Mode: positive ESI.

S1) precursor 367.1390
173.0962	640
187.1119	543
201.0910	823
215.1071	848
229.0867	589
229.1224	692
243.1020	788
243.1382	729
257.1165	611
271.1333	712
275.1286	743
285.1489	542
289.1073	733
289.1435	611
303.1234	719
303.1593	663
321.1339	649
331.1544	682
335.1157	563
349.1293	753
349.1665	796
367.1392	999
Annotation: Ion C18H23O8+, likely [M+H]+ of C18H22O8; structure open. RT = 318 s.
Annotated peaks: 173.0962 C12H13O+ | 187.1119 C13H15O+ | 201.0910 C13H13O2+ | 215.1071 C14H15O2+ | 229.0867 C14H13O3+ | 229.1224 C15H17O2+ | 243.1020 C15H15O3+ | 243.1382 C16H19O2+ | 257.1165 C16H17O3+ | 271.1333 C17H19O3+ (CH4O5 lost) | 275.1286 C16H19O4+ (C2H4O4 lost) | 289.1073 C16H17O5+ (C2H6O3 lost) | 289.1435 C17H21O4+ (CH2O4 lost) | 303.1234 C17H19O5+ (CH2O2 + H2O lost) | 321.1339 C17H21O6+ (CH2O2 lost) | 349.1293 C18H21O7+ (H2O lost) | 367.1392 C18H23O8+ precursor

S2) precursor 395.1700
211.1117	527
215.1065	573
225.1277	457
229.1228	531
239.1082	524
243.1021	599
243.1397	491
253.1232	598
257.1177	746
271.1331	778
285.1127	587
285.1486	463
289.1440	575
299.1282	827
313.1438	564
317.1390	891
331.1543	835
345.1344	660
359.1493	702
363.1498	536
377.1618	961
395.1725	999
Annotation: Ion C20H27O8+, likely [M+H]+ of C20H26O8; structure open. RT = 339 s.
Annotated peaks: 211.1117 C15H15O+ | 215.1065 C14H15O2+ | 225.1277 C16H17O+ | 229.1228 C15H17O2+ | 243.1021 C15H15O3+ | 253.1232 C17H17O2+ | 257.1177 C16H17O3+ | 271.1331 C17H19O3+ | 285.1127 C17H17O4+ | 285.1486 C18H21O3+ | 289.1440 C17H21O4+ | 299.1282 C18H19O4+ (C2H8O4 lost) | 313.1438 C19H21O4+ (CH6O4 lost) | 317.1390 C18H21O5+ (C2H6O3 lost) | 331.1543 C19H23O5+ (CH2O2 + H2O lost) | 345.1344 C19H21O6+ (CH6O2 lost) | 359.1493 C20H23O6+ (2 H2O lost) | 395.1725 C20H27O8+ precursor

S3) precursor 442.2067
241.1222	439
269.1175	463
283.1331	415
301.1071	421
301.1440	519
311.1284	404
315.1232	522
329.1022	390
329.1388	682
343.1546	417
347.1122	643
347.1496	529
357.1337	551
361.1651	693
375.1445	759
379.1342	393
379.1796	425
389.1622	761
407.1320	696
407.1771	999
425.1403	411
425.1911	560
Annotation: Ion C21H32NO9+, likely [M+NH4]+ of C21H28O9; structure open. RT = 340 s

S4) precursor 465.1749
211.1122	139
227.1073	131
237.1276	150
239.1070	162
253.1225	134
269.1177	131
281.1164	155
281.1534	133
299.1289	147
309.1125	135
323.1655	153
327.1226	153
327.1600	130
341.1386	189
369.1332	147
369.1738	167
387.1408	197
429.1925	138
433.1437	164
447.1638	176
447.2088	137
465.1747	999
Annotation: Ion formula probably C23H29O10+. RT = 378 s.
Annotated peaks: 211.1122 C15H15O+ | 227.1073 C15H15O2+ | 237.1276 C17H17O+ | 239.1070 C16H15O2+ | 253.1225 C17H17O2+ | 269.1177 C17H17O3+ | 281.1164 C18H17O3+ | 281.1534 C19H21O2+ | 299.1289 C18H19O4+ | 327.1226 C19H19O5+ | 327.1600 C20H23O4+ | 341.1386 C20H21O5+ | 369.1332 C21H21O6+ (C2H8O4 lost) | 447.1638 C23H27O9+ (H2O lost) | 465.1747 C23H29O10+ precursor

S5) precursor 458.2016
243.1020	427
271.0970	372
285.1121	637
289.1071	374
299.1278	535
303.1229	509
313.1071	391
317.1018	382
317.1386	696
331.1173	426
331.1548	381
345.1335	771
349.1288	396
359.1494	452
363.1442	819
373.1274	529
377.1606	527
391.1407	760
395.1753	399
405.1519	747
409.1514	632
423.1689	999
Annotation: Ion C21H32NO10+, likely [M+NH4]+ of C21H28O10; structure open. RT = 343 s

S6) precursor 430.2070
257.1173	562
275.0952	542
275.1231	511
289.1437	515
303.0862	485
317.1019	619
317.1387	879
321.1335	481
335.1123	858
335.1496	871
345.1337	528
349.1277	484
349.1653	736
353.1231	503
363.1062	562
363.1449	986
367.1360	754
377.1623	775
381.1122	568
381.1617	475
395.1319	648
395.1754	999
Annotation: Ion C20H32NO9+, likely [M+NH4]+ of C20H28O9; structure open. RT = 351 s.
Annotated peaks: 289.1437 C17H21O4+ | 317.1019 C17H17O6+ | 317.1387 C18H21O5+ | 321.1335 C17H21O6+ | 335.1123 C17H19O7+ (C3H13NO2 lost) | 335.1496 C18H23O6+ (C2H9NO3 lost) | 345.1337 C19H21O6+ (CH11NO3 lost) | 349.1277 C18H21O7+ (C2H11NO2 lost) | 349.1653 C19H25O6+ (CH7NO3 lost) | 353.1231 C17H21O8+ (C3H11NO lost) | 363.1449 C19H23O7+ (CH9NO2 lost)

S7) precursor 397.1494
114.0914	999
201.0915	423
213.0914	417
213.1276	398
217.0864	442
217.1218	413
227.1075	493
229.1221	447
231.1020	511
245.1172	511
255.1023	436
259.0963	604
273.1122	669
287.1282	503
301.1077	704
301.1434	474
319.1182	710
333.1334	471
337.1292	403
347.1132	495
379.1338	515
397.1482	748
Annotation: Ion C19H25O9+, likely [M+H]+ of C19H24O9; structure open. RT = 326 s.
Annotated peaks: 201.0915 C13H13O2+ | 213.0914 C14H13O2+ | 213.1276 C15H17O+ | 217.0864 C13H13O3+ | 217.1218 C14H17O2+ | 227.1075 C15H15O2+ | 229.1221 C15H17O2+ | 231.1020 C14H15O3+ | 245.1172 C15H17O3+ | 255.1023 C16H15O3+ | 259.0963 C15H15O4+ | 273.1122 C16H17O4+ | 287.1282 C17H19O4+ | 301.1077 C17H17O5+ (C2H8O4 lost) | 301.1434 C18H21O4+ (CH4O5 lost) | 319.1182 C17H19O6+ (C2H6O3 lost) | 333.1334 C18H21O6+ (CH2O2 + H2O lost) | 337.1292 C17H21O7+ (C2H4O2 lost) | 347.1132 C18H19O7+ (CH6O2 lost) | 397.1482 C19H25O9+ precursor

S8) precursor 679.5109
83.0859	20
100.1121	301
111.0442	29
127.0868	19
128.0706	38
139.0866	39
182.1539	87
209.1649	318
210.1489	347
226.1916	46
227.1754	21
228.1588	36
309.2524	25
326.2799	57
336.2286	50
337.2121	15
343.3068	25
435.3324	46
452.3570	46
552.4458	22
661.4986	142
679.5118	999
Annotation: Tentatively O=C1CCCCC(=O)NCCCCCCNC(=O)CCCCC(=O)NCCCCCCNC(=O)CCCCC(=O)NCCCCCCN1 or a related isomer (C36H66N6O6, [M+H]+). Class: Lactams. RT = 329 s.
Annotated peaks: 83.0859 C6H11+ | 100.1121 C6H14N+ | 111.0442 C6H7O2+ | 127.0868 C6H11N2O+ | 128.0706 C6H10NO2+ | 139.0866 C7H11N2O+ | 182.1539 C11H20NO+ | 209.1649 C12H21N2O+ | 210.1489 C12H20NO2+ | 226.1916 C12H24N3O+ | 227.1754 C12H23N2O2+ | 228.1588 C12H22NO3+ | 326.2799 C18H36N3O2+ | 336.2286 C18H30N3O3+ | 337.2121 C18H29N2O4+ | 343.3068 C18H39N4O2+ | 435.3324 C24H43N4O3+ | 679.5118 C36H67N6O6+ precursor
Chance of each structure for C36H66N6O6 [M+H]+: 0.35 O=C1CCCCC(=O)NCCCCCCNC(=O)CCCCC(=O)NCCCCCCNC(=O)CCCCC(=O)NCCCCCCN1 | 0.65 other

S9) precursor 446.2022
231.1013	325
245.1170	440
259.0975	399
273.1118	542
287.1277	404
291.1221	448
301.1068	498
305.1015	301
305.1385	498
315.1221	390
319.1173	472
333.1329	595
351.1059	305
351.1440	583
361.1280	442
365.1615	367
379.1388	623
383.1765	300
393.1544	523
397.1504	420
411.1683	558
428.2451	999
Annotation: Ion C20H32NO10+, likely [M+NH4]+ of C20H28O10; structure open. RT = 357 s.
Annotated peaks: 231.1013 C14H15O3+ | 245.1170 C15H17O3+ | 287.1277 C17H19O4+ | 301.1068 C17H17O5+ | 305.1385 C17H21O5+ | 315.1221 C18H19O5+ | 319.1173 C17H19O6+ | 333.1329 C18H21O6+ | 351.1440 C18H23O7+ (C2H9NO3 lost) | 361.1280 C19H21O7+ (CH11NO3 lost) | 379.1388 C19H23O8+ (CH9NO2 lost) | 393.1544 C20H25O8+ (2 H2O + NH3 lost) | 397.1504 C19H25O9+ (CH7NO lost)

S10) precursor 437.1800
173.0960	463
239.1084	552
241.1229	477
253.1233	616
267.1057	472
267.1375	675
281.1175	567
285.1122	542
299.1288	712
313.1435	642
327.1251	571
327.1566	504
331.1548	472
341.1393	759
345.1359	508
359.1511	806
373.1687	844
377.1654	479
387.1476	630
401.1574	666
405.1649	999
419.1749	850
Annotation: Ion C22H29O9+, likely [M+H]+ of C22H28O9; structure open. A better scan would help confirm this. RT = 340 s.
Annotated peaks: 173.0960 C12H13O+ | 241.1229 C16H17O2+ | 253.1233 C17H17O2+ | 267.1375 C18H19O2+ | 285.1122 C17H17O4+ | 299.1288 C18H19O4+ | 313.1435 C19H21O4+ | 331.1548 C19H23O5+ | 341.1393 C20H21O5+ (C2H8O4 lost)

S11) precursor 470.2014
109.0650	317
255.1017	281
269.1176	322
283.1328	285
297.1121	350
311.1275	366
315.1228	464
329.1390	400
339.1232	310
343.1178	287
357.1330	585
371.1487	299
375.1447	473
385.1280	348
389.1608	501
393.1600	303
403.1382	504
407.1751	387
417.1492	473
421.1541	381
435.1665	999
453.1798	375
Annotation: By mass alone: 109.0650 C7H9O+. RT = 328 s

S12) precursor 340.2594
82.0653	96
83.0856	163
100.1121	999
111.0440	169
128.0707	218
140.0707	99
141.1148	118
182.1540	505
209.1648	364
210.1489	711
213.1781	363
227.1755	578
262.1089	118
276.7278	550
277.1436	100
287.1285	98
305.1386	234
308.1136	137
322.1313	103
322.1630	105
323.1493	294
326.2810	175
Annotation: Ion formula probably C18H34N3O3+. RT = 328 s.
Annotated peaks: 82.0653 C5H8N+ | 83.0856 C6H11+ | 100.1121 C6H14N+ | 111.0440 C6H7O2+ | 128.0707 C6H10NO2+ | 140.0707 C7H10NO2+ | 182.1540 C11H20NO+ | 209.1648 C12H21N2O+ | 210.1489 C12H20NO2+ | 227.1755 C12H23N2O2+

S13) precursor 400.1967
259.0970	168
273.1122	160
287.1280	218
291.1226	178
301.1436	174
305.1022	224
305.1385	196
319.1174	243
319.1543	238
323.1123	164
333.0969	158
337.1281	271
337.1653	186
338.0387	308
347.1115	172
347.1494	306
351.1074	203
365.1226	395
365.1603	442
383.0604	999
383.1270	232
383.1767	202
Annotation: Ion C19H30NO8+, likely [M+NH4]+ of C19H26O8; structure open. RT = 309 s.
Annotated peaks: 273.1122 C16H17O4+ | 287.1280 C17H19O4+ | 291.1226 C16H19O5+ | 301.1436 C18H21O4+ (CH9NO4 lost) | 305.1022 C16H17O6+ (C3H13NO2 lost) | 305.1385 C17H21O5+ (C2H9NO3 lost) | 319.1174 C17H19O6+ (C2H11NO2 lost) | 319.1543 C18H23O5+ (CH7NO3 lost) | 323.1123 C16H19O7+ (C3H11NO lost) | 337.1281 C17H21O7+ (C2H9NO lost) | 337.1653 C18H25O6+ (CH5NO2 lost) | 347.1494 C19H23O6+ (2 H2O + NH3 lost) | 365.1603 C19H25O7+ (H2O + NH3 lost)

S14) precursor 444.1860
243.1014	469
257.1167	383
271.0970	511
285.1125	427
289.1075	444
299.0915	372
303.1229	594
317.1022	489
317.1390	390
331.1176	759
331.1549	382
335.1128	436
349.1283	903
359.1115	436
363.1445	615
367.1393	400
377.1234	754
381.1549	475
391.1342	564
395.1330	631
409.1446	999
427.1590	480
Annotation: Ion C20H30NO10+, likely [M+NH4]+ of C20H26O10; structure open. RT = 335 s.
Annotated peaks: 243.1014 C15H15O3+ | 285.1125 C17H17O4+ | 299.0915 C17H15O5+ | 303.1229 C17H19O5+ | 317.1022 C17H17O6+ | 317.1390 C18H21O5+ | 331.1176 C18H19O6+ | 331.1549 C19H23O5+ | 335.1128 C17H19O7+ | 349.1283 C18H21O7+ (C2H9NO3 lost) | 359.1115 C19H19O7+ (CH11NO3 lost) | 363.1445 C19H23O7+ (CH7NO3 lost) | 367.1393 C18H23O8+ (C2H7NO2 lost) | 377.1234 C19H21O8+ (CH9NO2 lost) | 381.1549 C19H25O8+ (CH5NO2 lost) | 395.1330 C19H23O9+ (CH7NO lost) | 427.1590 C20H27O10+ (NH3 lost)

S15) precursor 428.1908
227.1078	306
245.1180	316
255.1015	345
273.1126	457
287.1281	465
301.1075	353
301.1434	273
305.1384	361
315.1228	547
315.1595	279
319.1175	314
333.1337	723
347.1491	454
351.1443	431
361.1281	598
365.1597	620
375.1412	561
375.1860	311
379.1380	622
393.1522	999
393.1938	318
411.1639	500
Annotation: Ion C20H30NO9+, likely [M+NH4]+ of C20H26O9; structure open. RT = 364 s.
Annotated peaks: 245.1180 C15H17O3+ | 287.1281 C17H19O4+ | 301.1075 C17H17O5+ | 301.1434 C18H21O4+ | 305.1384 C17H21O5+ | 315.1228 C18H19O5+ | 315.1595 C19H23O4+ | 319.1175 C17H19O6+ | 333.1337 C18H21O6+ (C2H9NO3 lost) | 347.1491 C19H23O6+ (CH7NO3 lost) | 351.1443 C18H23O7+ (C2H7NO2 lost) | 361.1281 C19H21O7+ (CH9NO2 lost) | 365.1597 C19H25O7+ (CH5NO2 lost) | 379.1380 C19H23O8+ (CH7NO lost) | 411.1639 C20H27O9+ (NH3 lost)

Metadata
Source given for the study: environmental samples
MS platform: Q Exactive
Sample: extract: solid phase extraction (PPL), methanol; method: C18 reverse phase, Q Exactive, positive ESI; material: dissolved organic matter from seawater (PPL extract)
Title: Lab ETNP 2017 and 2018
MassIVE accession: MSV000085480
